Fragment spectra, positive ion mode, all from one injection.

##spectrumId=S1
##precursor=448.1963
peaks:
267.0857(7%)(C13H15O6+) 249.0752(21%)(C13H13O5+) 123.0440(6%)(C7H7O2+) 109.0286(9%)(C6H5O2+) 105.0337(100%)(C7H5O+)
97.0287(10%)(C5H5O2+) 95.0495(7%)(C6H7O+) 85.0288(6%)(C4H5O2+) 81.0340(18%)(C5H5O+) 69.0342(7%)(C4H5O+)
Assignment: Likely formula C23H26O8 ([M+NH4]+, ion C23H30NO8+). Estimated probability 0.76. Collision energy 27.5.
Possible structures for C23H26O8 [M+NH4]+ (probability): CCCOC1OC(COC(=O)c2ccccc2)C(O)C(O)C1OC(=O)c1ccccc1: 0.16 | CC1(C)OC(C(O)COC(=O)c2ccccc2)C(C(O)COC(=O)c2ccccc2)O1: 0.05 | COCC1OC(OC)C(OC(=O)c2ccccc2)C(OC(=O)c2ccccc2)C1OC: 0.04 | other: 0.75

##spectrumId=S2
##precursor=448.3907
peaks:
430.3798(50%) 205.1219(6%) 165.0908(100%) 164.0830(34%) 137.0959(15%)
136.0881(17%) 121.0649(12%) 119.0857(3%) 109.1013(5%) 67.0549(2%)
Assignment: Losses from the precursor: H2O to 430.3798. Formula candidates: C27H50N3O2+ (97% of fragment height). The first would be C27H49N3O2 as [M+H]+. If C27H50N3O2+: main product ions: 430.3798 C27H48N3O+, 205.1219 C13H17O2+, 165.0908 C10H13O2+, 137.0959 C9H13O+, 121.0649 C8H9O+, 109.1013 C8H13+. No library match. Collision energy 27.5.

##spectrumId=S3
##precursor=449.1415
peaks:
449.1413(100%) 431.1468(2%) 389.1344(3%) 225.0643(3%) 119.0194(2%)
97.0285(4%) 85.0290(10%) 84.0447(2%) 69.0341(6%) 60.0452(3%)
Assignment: Low-mass fragments fit 97.0285 C5H5O2+, 85.0290 C4H5O2+, 84.0447 C4H6NO+, 69.0341 C4H5O+. Often a marker: 84.0447 (glutamate or glutamine fragment); isomers are possible. No formula scored well. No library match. Collision energy 27.5.

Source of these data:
Study organism: Prunus persica
Acquired on: Q Exactive
Study: Reference metabolome of Prunus persica, several tissues, redundant spectra removed
